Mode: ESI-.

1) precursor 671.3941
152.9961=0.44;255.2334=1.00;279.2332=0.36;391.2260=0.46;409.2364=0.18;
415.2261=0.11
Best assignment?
Candidate ion formulas, none certain: C35H60O10P- 0.50.

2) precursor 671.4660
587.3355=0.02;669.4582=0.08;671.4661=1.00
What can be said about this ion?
Composition C37H68O8P-; not identified further. This scan alone may not settle the call.

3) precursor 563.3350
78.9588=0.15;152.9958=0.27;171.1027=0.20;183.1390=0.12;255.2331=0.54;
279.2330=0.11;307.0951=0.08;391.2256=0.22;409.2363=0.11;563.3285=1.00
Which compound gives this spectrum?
Candidate ion formulas, none certain: C28H52O9P- 0.80. Top candidate: [M-H]- of C28H53O9P. If C28H52O9P-: fragments: 409.2363 C19H38O7P-, 391.2256 C19H36O6P-, 307.0951 C12H20O7P-, 279.2330 C18H31O2-, 255.2331 C16H31O2-, 183.1390 C11H19O2-, 171.1027 C9H15O3-, 152.9958 C3H6O5P-, 78.9588 O3P-.

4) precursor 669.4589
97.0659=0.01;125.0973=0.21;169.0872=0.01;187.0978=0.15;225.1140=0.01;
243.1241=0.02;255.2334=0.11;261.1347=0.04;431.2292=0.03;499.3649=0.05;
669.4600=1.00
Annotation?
Tentative composition C37H65O10-.
Peak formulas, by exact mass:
- 669.4600 C37H65O10- (precursor)
- 499.3649 C28H51O7-
- 431.2292 C21H35O9-
- 261.1347 C12H21O6-
- 255.2334 C16H31O2-
- 243.1241 C12H19O5-
- 187.0978 C9H15O4-
- 169.0872 C9H13O3-
- 125.0973 C8H13O-
- 97.0659 C6H9O-

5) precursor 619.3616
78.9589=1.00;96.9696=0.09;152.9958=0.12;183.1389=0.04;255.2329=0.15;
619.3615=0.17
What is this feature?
Tentatively the lipid PA 28:2;O2 (C31H57O10P, [M-H]-).
Peak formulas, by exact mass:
- 619.3615 C31H56O10P- (precursor)
- 255.2329 C16H31O2-
- 183.1389 C11H19O2-
- 152.9958 C3H6O5P-
- 96.9696 H2O4P-
- 78.9589 O3P-

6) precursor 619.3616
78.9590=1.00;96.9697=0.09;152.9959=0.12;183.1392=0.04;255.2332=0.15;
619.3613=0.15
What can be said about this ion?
Tentatively the lipid PA 28:2;O2 (C31H57O10P, [M-H]-).
Peak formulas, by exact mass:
- 619.3613 C31H56O10P- (precursor)
- 255.2332 C16H31O2-
- 183.1392 C11H19O2-
- 152.9959 C3H6O5P-
- 96.9697 H2O4P-
- 78.9590 O3P-

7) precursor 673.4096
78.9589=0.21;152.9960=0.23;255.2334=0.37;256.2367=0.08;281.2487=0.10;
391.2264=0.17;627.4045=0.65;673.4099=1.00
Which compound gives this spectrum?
Candidate ion formulas, none certain: C35H62O10P- 0.57. If C35H62O10P-: main product ions: 627.4045 C34H60O8P-, 391.2264 C19H36O6P-, 281.2487 C18H33O2-, 255.2334 C16H31O2-, 152.9960 C3H6O5P-, 78.9589 O3P-. Losses from the precursor: CH2O2 to 627.4045.

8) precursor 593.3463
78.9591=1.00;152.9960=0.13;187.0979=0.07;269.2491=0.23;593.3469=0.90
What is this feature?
Tentatively the lipid PA 26:1;O2 (C29H55O10P, [M-H]-).
Peak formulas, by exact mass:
- 593.3469 C29H54O10P- (precursor)
- 269.2491 C17H33O2-
- 187.0979 C9H15O4-
- 152.9960 C3H6O5P-
- 78.9591 O3P-

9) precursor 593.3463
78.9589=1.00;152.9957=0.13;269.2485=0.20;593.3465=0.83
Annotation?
Tentatively the lipid PA 26:1;O2 (C29H55O10P, [M-H]-).
Peak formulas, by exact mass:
- 593.3465 C29H54O10P- (precursor)
- 269.2485 C17H33O2-
- 152.9957 C3H6O5P-
- 78.9589 O3P-

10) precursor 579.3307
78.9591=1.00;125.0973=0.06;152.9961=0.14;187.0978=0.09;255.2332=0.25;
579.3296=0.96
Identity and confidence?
Likely the lipid PA 25:1;O2 (C28H53O10P, [M-H]-).
Peak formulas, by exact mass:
- 579.3296 C28H52O10P- (precursor)
- 255.2332 C16H31O2-
- 187.0978 C9H15O4-
- 152.9961 C3H6O5P-
- 125.0973 C8H13O-
- 78.9591 O3P-

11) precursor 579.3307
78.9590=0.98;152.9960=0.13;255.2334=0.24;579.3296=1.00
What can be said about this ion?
Likely the lipid PA 25:1;O2 (C28H53O10P, [M-H]-).
Peak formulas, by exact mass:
- 579.3296 C28H52O10P- (precursor)
- 255.2334 C16H31O2-
- 152.9960 C3H6O5P-
- 78.9590 O3P-

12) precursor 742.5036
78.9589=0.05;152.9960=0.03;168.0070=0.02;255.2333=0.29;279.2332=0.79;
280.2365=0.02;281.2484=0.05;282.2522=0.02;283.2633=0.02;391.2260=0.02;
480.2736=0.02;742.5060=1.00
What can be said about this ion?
Ion C40H73NO9P-, likely [M-H]- of C40H74NO9P; structure open. Class: Glycerophospholipids.
Ranked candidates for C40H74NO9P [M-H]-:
- 16% CCCCCC=CCC=CCCCCCCCC(=O)OC(COC(=O)CCCCCCCCCCCCCCC)COP(=O)(O)OCCNC=O (in silico)
- 84% something else
Peak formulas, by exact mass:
- 742.5060 C40H73NO9P- (precursor)
- 281.2484 C18H33O2-
- 279.2332 C18H31O2-
- 255.2333 C16H31O2-
- 78.9589 O3P-

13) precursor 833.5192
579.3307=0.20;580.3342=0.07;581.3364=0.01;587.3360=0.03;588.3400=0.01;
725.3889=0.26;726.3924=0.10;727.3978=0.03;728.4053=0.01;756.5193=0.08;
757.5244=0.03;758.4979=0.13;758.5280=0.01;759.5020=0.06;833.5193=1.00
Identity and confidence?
Composition C43H78O13P-; not identified further. This scan alone may not settle the call.

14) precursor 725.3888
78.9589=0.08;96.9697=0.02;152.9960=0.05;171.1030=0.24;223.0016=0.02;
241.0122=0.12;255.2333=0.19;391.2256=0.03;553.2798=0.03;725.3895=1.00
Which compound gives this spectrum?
Tentatively the lipid PI 25:1;O (C34H63O14P, [M-H]-).
Peak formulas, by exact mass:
- 725.3895 C34H62O14P- (precursor)
- 553.2798 C25H46O11P-
- 391.2256 C19H36O6P-
- 255.2333 C16H31O2-
- 241.0122 C6H10O8P-
- 223.0016 C6H8O7P-
- 171.1030 C9H15O3-
- 152.9960 C3H6O5P-
- 96.9697 H2O4P-
- 78.9589 O3P-

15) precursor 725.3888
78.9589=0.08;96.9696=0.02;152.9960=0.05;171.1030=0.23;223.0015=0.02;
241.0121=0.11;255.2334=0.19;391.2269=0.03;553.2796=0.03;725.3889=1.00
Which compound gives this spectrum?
Tentatively the lipid PI 25:1;O (C34H63O14P, [M-H]-).
Peak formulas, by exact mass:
- 725.3889 C34H62O14P- (precursor)
- 553.2796 C25H46O11P-
- 391.2269 C19H36O6P-
- 255.2334 C16H31O2-
- 241.0121 C6H10O8P-
- 223.0015 C6H8O7P-
- 171.1030 C9H15O3-
- 152.9960 C3H6O5P-
- 96.9696 H2O4P-
- 78.9589 O3P-
